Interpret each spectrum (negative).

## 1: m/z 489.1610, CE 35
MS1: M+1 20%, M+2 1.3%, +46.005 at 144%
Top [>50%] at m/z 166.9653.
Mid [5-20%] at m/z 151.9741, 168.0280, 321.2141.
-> Tentative composition C21H29O13-. This scan alone may not settle the call. Much of the strong signal is not assigned to this ion. Retention time: 41.5 min.

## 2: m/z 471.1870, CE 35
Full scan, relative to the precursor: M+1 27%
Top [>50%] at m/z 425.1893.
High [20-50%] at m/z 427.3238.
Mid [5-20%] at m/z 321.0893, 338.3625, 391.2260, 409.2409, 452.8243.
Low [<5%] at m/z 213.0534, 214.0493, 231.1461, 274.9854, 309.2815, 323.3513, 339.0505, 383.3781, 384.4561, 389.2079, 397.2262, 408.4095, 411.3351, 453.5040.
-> Tentative composition C22H31O11-. Much of the strong signal is not assigned to this ion. Retention time: 41.6 min.

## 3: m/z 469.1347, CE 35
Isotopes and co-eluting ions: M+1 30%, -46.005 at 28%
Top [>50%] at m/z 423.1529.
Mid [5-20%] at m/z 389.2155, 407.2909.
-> Tentative composition C21H25O12-. This scan alone may not settle the call. Much of the strong signal is not assigned to this ion. Retention time: 41.6 min.

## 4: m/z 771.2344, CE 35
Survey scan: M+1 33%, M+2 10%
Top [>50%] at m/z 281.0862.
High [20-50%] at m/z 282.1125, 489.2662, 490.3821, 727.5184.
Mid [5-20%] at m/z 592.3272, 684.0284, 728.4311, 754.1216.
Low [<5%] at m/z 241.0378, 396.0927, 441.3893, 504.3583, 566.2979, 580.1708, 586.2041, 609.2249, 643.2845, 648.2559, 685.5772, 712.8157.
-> Tentative composition C34H43O20-. This scan alone may not settle the call. Retention time: 41.5 min.

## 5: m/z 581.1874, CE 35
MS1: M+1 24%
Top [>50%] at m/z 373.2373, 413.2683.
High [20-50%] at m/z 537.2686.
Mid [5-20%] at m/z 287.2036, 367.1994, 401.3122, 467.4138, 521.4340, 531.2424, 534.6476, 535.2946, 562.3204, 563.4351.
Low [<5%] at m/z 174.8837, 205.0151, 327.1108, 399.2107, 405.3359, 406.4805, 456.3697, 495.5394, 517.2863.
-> Tentative composition C27H33O14-. Much of the strong signal is not assigned to this ion. Retention time: 41.9 min.

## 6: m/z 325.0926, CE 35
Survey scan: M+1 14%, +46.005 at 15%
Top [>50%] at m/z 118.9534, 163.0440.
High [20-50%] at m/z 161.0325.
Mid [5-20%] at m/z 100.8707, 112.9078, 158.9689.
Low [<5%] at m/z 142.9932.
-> Tentative composition C15H17O8-. Much of the strong signal is not assigned to this ion. Retention time: 41.7 min.

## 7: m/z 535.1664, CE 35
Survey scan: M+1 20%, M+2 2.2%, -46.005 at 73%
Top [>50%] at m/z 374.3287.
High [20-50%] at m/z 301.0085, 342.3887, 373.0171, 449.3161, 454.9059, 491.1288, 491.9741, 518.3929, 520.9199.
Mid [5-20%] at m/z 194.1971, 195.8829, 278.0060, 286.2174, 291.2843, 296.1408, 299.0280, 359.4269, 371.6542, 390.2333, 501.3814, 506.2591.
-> Tentative composition C22H31O15-. This ion alone may not settle the call. Much of the strong signal is not assigned to this ion. Retention time: 41.5 min.

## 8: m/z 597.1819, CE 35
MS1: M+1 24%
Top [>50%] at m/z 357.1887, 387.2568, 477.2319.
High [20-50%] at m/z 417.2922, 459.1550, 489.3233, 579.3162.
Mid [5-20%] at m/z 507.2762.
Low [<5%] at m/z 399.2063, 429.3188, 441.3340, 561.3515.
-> The ion is C27H33O15-. This scan alone may not settle the call. Much of the strong signal is not assigned to this ion. Retention time: 41.8 min.

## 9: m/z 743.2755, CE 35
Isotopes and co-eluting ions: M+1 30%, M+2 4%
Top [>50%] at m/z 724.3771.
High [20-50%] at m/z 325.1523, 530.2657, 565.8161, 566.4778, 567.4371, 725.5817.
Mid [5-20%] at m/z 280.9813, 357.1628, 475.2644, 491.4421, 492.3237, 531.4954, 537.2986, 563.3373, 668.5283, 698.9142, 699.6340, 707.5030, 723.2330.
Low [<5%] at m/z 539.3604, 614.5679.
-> Tentative composition C34H47O18-. This scan alone may not settle the call. Much of the strong signal is not assigned to this ion. Retention time: 41.8 min.

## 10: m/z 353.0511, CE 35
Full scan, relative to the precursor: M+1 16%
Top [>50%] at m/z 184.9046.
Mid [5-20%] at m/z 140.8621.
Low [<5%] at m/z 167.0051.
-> Likely inorganic or metal-containing ion. (p = 0.65). Retention time: 41.6 min.

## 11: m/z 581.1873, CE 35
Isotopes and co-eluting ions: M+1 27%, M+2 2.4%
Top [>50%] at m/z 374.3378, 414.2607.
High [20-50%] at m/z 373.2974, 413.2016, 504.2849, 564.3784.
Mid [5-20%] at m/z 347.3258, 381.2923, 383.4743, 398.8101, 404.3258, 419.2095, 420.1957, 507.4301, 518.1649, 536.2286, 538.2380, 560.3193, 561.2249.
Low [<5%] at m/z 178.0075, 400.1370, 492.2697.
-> Tentative composition C27H33O14-. Much of the strong signal is not assigned to this ion. Retention time: 42.0 min.

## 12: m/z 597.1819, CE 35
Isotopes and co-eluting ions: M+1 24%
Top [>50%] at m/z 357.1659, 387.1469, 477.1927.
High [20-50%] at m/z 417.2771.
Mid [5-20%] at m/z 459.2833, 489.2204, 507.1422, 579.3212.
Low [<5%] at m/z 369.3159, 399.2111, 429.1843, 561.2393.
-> The ion is C27H33O15-. This scan alone may not settle the call. Much of the strong signal is not assigned to this ion. Retention time: 41.8 min.

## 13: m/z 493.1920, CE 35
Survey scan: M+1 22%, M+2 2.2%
Top [>50%] at m/z 199.1331 [C11H19O3-].
Mid [5-20%] at m/z 155.0837, 293.1630.
Low [<5%] at m/z 433.1616, 449.1364.
-> Tentative composition C21H33O13-. (p = 0.53). Retention time: 41.6 min.

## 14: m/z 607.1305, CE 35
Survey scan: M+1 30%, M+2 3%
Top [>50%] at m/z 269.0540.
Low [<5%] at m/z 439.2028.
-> Tentative composition C27H27O16-. This scan alone may not settle the call. Retention time: 42.0 min.

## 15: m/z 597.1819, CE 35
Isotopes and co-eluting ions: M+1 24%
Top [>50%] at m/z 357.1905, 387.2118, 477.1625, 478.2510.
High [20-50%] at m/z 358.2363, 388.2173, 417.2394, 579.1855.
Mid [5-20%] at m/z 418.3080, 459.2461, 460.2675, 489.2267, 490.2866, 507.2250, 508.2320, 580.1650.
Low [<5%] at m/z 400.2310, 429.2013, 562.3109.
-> The ion is C27H33O15-. This scan alone may not settle the call. Much of the strong signal is not assigned to this ion. Retention time: 41.8 min.

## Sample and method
Listed for the study as a whole: Petroselinum crispum, blank sample
Mass spectrometer: LTQ-FT (Thermo Fisher Scientific)
Run details: organism: Petroselinum crispum; cultivar: Paramount; treatment: cultivation shelf grown; tissue: root
Project: LC-MS analysis of parsley
Accession: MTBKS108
